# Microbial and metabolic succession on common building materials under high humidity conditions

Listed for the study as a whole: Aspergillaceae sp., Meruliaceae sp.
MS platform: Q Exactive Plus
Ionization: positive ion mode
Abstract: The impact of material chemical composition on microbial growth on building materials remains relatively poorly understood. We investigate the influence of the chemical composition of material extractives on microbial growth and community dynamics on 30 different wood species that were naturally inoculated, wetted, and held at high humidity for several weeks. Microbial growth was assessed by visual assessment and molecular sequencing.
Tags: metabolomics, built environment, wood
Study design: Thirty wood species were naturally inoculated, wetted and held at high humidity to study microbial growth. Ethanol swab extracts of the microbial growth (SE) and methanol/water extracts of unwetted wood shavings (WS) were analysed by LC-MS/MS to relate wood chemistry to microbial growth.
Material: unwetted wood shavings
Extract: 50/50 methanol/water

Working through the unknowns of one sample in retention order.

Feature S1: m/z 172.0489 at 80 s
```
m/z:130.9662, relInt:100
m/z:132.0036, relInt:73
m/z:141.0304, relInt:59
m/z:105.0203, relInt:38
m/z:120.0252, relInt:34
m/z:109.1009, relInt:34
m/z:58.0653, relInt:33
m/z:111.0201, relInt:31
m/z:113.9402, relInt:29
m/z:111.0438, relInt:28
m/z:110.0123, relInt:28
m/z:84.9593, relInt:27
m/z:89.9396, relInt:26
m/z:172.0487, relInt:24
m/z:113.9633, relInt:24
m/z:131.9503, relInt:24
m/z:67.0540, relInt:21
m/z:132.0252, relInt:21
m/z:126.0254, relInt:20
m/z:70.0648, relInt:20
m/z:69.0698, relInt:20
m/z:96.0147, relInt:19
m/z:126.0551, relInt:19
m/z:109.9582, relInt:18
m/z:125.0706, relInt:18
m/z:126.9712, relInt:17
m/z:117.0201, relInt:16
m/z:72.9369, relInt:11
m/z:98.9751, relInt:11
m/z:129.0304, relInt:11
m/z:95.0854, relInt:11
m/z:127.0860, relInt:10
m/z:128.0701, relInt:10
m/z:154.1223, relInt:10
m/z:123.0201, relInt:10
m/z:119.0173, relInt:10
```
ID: Small ions: 126.0551 C6H8NO2+, 111.0438 C6H7O2+, 67.0540 C5H7+. No formula scored well. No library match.

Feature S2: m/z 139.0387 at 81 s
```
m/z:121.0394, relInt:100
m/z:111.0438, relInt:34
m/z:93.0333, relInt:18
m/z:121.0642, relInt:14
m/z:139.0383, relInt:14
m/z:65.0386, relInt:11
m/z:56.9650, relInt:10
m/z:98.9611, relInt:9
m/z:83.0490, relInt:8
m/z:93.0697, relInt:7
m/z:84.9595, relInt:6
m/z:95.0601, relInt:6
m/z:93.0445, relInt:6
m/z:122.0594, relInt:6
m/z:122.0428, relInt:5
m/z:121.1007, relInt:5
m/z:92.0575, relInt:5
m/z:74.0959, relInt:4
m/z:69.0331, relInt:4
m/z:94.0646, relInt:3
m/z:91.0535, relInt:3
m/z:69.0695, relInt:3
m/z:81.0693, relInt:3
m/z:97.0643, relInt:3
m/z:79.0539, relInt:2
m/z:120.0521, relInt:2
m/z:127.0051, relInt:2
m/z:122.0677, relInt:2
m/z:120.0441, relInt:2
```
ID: Likely formula C7H6O3 ([M+H]+, ion C7H7O3+).

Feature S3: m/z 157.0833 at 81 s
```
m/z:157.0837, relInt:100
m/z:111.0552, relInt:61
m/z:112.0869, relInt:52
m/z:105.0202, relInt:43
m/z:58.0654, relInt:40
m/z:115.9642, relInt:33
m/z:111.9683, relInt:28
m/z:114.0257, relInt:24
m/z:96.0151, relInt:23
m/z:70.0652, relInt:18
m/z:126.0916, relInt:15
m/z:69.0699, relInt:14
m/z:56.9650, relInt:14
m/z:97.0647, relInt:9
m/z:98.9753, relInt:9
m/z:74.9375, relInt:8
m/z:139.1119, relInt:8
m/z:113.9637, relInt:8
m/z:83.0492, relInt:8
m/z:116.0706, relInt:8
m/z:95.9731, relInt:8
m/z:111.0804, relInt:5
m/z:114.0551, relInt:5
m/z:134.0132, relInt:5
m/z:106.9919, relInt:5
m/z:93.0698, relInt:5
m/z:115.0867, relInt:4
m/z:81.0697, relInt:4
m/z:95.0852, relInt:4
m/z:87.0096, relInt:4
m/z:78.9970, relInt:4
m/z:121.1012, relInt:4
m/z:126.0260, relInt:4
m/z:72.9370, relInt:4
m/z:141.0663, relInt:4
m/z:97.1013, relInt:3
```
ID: Small ions: 116.0706 C5H10NO2+, 115.0867 C5H11N2O+, 114.0551 C5H8NO2+, 112.0869 C5H10N3+, 111.0552 C5H7N2O+, 83.0492 C5H7O+. No formula scored well. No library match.

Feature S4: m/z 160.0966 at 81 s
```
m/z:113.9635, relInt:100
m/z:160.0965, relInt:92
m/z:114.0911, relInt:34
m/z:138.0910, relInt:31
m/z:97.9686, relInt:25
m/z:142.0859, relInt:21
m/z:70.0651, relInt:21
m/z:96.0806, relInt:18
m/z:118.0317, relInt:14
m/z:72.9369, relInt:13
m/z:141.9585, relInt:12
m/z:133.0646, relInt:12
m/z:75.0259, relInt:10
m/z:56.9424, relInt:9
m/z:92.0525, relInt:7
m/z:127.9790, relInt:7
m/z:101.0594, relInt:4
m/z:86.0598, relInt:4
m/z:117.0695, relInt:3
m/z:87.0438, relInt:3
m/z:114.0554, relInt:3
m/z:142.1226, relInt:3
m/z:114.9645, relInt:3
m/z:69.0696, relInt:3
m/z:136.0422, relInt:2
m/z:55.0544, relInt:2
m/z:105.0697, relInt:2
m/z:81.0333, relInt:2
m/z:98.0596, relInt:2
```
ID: Likely formula C7H13NO3 ([M+H]+, ion C7H14NO3+). Much of the strong signal is not assigned to this ion.

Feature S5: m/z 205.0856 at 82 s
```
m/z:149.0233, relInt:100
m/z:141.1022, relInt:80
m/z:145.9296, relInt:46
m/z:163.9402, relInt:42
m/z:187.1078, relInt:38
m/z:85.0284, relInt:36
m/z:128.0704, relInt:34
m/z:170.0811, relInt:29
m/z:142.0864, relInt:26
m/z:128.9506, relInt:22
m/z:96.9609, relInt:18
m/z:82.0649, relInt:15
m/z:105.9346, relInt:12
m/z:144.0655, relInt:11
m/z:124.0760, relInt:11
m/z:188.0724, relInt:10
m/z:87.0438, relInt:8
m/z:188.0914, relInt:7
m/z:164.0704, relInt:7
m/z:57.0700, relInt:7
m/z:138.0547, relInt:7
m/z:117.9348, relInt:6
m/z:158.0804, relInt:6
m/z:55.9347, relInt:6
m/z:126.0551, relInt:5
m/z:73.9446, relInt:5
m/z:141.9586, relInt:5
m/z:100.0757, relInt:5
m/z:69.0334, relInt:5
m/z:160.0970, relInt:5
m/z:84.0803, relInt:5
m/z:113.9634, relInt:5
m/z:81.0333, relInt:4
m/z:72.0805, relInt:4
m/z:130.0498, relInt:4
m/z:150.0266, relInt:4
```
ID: Ion formula probably C12H13O3+. Much of the strong signal is not assigned to this ion.

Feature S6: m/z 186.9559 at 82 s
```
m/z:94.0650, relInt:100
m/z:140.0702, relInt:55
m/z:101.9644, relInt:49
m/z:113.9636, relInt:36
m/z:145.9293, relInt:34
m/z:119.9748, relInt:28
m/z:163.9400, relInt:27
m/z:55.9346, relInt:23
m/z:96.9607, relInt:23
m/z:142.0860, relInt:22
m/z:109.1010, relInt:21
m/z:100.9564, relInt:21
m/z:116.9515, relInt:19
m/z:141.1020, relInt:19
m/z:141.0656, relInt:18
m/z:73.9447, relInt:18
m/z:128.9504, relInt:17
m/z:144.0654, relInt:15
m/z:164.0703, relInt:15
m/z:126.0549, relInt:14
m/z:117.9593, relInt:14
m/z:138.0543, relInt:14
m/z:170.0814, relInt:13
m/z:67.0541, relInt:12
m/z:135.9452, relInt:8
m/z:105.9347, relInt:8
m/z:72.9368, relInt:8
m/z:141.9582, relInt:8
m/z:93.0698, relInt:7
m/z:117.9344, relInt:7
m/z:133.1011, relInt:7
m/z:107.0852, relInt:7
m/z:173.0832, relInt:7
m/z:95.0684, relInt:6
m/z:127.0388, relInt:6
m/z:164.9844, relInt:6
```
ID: Likely inorganic or metal-containing ion. This scan alone may not settle the call.

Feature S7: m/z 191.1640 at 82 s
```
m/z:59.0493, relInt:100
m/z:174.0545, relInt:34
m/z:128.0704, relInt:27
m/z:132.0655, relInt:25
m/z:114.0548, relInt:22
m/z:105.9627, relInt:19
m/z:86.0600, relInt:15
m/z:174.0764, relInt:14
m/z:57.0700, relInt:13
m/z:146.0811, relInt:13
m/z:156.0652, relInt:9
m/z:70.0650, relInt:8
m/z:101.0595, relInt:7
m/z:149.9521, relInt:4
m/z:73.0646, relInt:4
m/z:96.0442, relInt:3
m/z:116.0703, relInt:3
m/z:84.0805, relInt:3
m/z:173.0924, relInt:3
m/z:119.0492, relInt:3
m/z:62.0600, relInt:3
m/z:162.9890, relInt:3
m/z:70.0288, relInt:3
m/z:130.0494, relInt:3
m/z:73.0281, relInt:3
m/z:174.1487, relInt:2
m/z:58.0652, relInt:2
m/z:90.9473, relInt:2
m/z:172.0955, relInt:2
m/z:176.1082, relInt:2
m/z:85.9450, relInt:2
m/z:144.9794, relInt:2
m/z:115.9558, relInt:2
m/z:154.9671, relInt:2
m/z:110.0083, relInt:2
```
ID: Likely formula C10H22O3 ([M+H]+, ion C10H23O3+). Much of the strong signal is not assigned to this ion.

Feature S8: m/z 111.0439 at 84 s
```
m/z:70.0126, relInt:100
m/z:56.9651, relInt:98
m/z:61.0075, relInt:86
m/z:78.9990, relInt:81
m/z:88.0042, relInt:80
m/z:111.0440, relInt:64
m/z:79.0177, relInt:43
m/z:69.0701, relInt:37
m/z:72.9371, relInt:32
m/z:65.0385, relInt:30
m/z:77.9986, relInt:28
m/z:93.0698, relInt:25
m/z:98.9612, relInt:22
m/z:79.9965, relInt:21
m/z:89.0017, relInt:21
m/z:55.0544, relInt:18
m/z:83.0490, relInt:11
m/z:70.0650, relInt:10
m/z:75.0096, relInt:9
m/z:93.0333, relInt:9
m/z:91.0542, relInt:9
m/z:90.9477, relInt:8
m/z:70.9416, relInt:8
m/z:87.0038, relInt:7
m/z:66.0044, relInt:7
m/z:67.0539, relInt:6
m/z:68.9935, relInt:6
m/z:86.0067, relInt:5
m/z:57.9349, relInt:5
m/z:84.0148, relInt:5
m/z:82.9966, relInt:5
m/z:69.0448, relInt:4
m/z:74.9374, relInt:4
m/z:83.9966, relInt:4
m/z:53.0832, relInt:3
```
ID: Neutral losses: CO to 83.0490, CH4O to 79.0177, CH2O2 to 65.0385. Small ions: 93.0333 C6H5O+, 83.0490 C5H7O+, 79.0177 C5H3O+, 67.0539 C5H7+, 65.0385 C5H5+, 55.0544 C4H7+. No formula scored well. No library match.

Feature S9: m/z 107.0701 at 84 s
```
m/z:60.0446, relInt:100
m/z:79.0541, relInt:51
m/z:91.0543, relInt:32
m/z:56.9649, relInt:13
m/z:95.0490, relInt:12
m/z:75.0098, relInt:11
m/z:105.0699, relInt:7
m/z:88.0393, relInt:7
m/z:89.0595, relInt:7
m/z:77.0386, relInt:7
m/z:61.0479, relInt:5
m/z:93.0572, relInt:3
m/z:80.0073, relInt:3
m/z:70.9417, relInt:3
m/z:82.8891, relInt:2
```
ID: Likely formula C4H10O3 ([M+H]+, ion C4H11O3+). Much of the strong signal is not assigned to this ion.

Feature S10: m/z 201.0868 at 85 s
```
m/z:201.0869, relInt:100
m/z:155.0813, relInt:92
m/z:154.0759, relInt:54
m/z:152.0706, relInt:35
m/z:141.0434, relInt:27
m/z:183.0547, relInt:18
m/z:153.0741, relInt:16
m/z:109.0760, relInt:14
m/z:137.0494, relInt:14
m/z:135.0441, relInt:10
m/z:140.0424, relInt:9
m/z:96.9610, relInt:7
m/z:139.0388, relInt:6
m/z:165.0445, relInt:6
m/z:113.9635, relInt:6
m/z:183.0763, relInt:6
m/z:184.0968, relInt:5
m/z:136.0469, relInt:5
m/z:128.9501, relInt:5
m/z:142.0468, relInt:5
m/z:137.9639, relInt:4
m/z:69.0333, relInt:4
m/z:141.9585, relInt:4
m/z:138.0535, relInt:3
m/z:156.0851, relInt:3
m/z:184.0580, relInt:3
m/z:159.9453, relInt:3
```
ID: Ion formula probably C8H13N2O4+.

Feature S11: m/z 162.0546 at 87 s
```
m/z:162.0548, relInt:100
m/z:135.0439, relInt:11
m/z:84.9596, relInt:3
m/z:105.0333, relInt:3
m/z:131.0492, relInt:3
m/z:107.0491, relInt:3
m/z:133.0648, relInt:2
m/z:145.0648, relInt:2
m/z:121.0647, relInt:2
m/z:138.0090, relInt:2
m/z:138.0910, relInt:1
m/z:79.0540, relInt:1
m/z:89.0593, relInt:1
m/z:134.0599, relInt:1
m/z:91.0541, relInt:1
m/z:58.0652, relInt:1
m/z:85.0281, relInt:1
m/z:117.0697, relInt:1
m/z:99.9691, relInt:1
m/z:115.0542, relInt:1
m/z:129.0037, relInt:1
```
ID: Ion formula probably C9H8NO2+.
Assigned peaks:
  162.0548: C9H8NO2+ precursor
  135.0439: C8H7O2+ loss of HCN
  134.0599: C8H8NO+ loss of CO
  107.0491: C7H7O+ loss of C2HNO
  105.0333: C7H5O+ loss of C2H3NO
  91.0541: C7H7+ loss of C2HNO2
  85.0281: C4H5O2+ loss of C5H3N
  79.0540: C6H7+ loss of C3HNO2

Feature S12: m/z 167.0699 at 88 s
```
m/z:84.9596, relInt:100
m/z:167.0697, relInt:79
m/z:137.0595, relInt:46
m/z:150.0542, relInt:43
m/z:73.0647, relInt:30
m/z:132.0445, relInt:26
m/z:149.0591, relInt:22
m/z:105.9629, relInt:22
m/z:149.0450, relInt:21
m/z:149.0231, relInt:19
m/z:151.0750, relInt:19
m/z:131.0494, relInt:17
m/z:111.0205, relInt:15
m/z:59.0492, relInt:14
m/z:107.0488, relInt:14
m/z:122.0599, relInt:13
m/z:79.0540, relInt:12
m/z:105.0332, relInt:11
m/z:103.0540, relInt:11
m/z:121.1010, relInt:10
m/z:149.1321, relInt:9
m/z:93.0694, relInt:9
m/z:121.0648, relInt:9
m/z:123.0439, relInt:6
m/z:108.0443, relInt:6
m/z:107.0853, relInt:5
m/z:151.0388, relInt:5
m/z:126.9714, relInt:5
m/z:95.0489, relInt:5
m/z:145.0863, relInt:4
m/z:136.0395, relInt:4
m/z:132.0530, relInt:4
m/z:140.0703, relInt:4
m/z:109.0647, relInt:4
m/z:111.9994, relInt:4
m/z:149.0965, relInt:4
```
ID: The ion is C9H11O3+.

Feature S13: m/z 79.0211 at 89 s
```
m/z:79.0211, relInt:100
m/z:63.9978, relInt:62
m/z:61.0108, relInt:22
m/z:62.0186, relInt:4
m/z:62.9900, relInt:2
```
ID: Dimethyl sulfoxide, C[S+](C)[O-]; C2H6OS, [M+H]+. No standard was run.
Assigned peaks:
  79.0211: C2H7OS+ precursor
  61.0108: C2H5S+ loss of H2O
Possible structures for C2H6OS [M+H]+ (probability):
  0.90 Dimethyl sulfoxide, C[S+](C)[O-]
  0.10 none of these

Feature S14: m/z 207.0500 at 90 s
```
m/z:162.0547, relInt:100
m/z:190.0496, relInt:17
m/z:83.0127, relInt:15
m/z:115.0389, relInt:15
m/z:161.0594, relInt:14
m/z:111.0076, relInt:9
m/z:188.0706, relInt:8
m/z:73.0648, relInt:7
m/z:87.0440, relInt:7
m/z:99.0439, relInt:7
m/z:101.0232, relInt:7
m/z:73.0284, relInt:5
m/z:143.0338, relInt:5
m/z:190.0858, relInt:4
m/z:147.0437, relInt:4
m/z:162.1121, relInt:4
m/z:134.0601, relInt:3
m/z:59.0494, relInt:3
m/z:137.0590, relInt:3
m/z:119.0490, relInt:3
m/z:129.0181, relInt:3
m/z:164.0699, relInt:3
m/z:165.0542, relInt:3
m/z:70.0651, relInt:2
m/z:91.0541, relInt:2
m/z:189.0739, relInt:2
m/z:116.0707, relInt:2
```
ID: Likely formula C7H10O7 ([M+H]+, ion C7H11O7+). Much of the strong signal is not assigned to this ion.

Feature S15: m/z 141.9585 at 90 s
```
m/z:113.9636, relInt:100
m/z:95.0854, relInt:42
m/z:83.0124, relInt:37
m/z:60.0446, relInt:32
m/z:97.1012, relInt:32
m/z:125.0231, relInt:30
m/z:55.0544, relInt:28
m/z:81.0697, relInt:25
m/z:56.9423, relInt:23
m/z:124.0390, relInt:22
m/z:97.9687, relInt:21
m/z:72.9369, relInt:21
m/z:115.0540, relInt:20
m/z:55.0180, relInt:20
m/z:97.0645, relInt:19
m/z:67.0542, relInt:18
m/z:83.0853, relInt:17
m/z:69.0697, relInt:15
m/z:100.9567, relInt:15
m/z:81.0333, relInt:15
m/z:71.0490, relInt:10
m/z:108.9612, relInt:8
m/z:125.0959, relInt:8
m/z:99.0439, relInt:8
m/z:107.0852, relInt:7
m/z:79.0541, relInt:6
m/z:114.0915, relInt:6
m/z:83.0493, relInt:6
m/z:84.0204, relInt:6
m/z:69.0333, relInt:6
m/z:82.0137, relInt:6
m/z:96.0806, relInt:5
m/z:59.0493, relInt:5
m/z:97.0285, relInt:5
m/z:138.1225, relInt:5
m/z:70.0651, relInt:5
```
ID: Likely iron adduct ion: FeC3H4NO2+.
